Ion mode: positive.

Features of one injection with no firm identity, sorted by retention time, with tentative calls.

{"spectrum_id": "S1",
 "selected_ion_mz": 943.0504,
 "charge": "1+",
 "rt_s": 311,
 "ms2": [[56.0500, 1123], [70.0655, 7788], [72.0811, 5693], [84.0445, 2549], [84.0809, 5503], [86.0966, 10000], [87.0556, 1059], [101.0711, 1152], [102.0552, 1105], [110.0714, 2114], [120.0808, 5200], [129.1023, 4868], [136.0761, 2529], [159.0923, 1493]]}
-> Fragments with one fitting formula: 159.0923 C10H11N2+, 136.0761 C8H10NO+, 129.1023 C6H13N2O+, 120.0808 C8H10N+, 110.0714 C5H8N3+, 102.0552 C4H8NO2+, 101.0711 C4H9N2O+, 87.0556 C3H7N2O+, 86.0966 C5H12N+, 84.0809 C5H10N+, 84.0445 C4H6NO+, 72.0811 C4H10N+, 70.0655 C4H8N+, 56.0500 C3H6N+. Possible markers: 136.0761 (tyrosine immonium), 120.0808 (phenylalanine immonium), 110.0714 (histidine immonium). No formula scored well. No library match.

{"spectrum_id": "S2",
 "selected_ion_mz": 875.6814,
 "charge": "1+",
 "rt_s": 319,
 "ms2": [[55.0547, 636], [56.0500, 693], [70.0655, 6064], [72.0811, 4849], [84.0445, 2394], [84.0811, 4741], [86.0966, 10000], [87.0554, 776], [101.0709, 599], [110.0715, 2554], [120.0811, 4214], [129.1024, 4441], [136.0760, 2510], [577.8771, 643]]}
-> Fragments with one fitting formula: 136.0760 C8H10NO+, 129.1024 C6H13N2O+, 120.0811 C8H10N+, 110.0715 C5H8N3+, 101.0709 C4H9N2O+, 87.0554 C3H7N2O+, 86.0966 C5H12N+, 84.0811 C5H10N+, 84.0445 C4H6NO+, 72.0811 C4H10N+, 70.0655 C4H8N+, 56.0500 C3H6N+, 55.0547 C4H7+. Possible markers: 136.0760 (tyrosine immonium), 120.0811 (phenylalanine immonium), 110.0715 (histidine immonium). No formula scored well. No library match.

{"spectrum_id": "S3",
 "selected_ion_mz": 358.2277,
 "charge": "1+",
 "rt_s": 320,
 "ms2": [[54.9985, 85], [56.9362, 90], [67.0547, 108, "C5H7+"], [90.9769, 418], [95.0854, 125, "C7H11+"], [105.0703, 151, "C8H9+"], [107.0855, 144, "C8H11+"], [109.1013, 148, "C8H13+"], [161.1333, 181, "C12H17+"], [173.1361, 101], [358.2295, 10000, "C24H28N3+ (precursor)"]]}
-> Tentative composition C24H28N3+. This scan alone may not settle the call.

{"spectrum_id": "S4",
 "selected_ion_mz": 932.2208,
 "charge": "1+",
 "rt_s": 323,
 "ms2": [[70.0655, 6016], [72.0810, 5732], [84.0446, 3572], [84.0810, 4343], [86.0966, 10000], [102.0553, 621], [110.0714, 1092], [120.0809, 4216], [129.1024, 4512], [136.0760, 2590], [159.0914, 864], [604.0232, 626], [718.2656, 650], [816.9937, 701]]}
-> Fragments with one fitting formula: 159.0914 C10H11N2+, 136.0760 C8H10NO+, 129.1024 C6H13N2O+, 120.0809 C8H10N+, 110.0714 C5H8N3+, 102.0553 C4H8NO2+, 86.0966 C5H12N+, 84.0810 C5H10N+, 84.0446 C4H6NO+, 72.0810 C4H10N+, 70.0655 C4H8N+. Possible markers: 136.0760 (tyrosine immonium), 120.0809 (phenylalanine immonium), 86.0966 (leucine or isoleucine immonium). No formula scored well. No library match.
